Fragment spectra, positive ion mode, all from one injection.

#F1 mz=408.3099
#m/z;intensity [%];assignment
199.149;31;C15H19+
209.133;24;C16H17+ (C8H25NO4 lost)
213.164;22;C16H21+ (C8H21NO4 lost)
227.143;35;
227.179;20;
319.242;30;C24H31+ (H11NO4 lost)
337.252;86;C24H33O+ (H9NO3 lost)
338.255;25;
354.278;100;C24H36NO+ (3 H2O lost)
355.281;23;
-> Likely formula C24H41NO4 ([M+H]+, ion C24H42NO4+). Retention time: 4.8 min.
Chance of each structure for C24H41NO4 [M+H]+: CC(CCC(N)=O)C1CCC2C3C(O)CC4CC(O)CCC4(C)C3CC(O)C12C, p=45%; CC(CCC(=O)O)C1CCC2C3C(O)CC4CC(N)CCC4(C)C3CC(O)C12C, p=5%; none of these, p=50%

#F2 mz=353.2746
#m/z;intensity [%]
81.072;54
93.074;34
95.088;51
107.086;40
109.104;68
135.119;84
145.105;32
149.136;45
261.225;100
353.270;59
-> By mass alone: 107.086 C8H11+. Retention time: 7.3 min.

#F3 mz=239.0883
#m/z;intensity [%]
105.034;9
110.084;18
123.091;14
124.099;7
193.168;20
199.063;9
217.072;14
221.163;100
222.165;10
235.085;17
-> Composition C10H16NaO5+; not identified further. Another ion of the same compound would help confirm this. Some main peaks are unassigned, so the spectrum may be mixed. Retention time: 3.1 min.

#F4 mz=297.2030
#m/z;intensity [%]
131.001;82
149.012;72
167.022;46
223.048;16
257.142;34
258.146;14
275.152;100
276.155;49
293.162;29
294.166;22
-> No annotation. Retention time: 6.4 min.

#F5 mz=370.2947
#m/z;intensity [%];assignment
85.029;100;C4H5O2+
105.035;6;
105.071;14;C8H9+
107.088;8;
109.105;8;
121.100;7;
144.100;15;
197.993;6;
311.226;8;
370.294;45;precursor
-> Tentatively the lipid CAR 14:1 (C21H40NO4, [M]+). This scan alone may not settle the call. Retention time: 5.9 min.

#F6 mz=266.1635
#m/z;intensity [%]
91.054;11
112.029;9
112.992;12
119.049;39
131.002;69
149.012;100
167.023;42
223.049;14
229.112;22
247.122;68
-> Reads as calcium adduct ion (CaC10H28NO4+). Retention time: 5.6 min.

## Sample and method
Organism or sample type: Homo sapiens
Instrument: maXis
Preparation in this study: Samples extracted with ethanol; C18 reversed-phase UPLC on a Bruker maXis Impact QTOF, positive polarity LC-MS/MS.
Clinical group: healthy late preterm infant
Method: C18 RP-UPLC maXis Impact positive mode
Material: feces
Tags: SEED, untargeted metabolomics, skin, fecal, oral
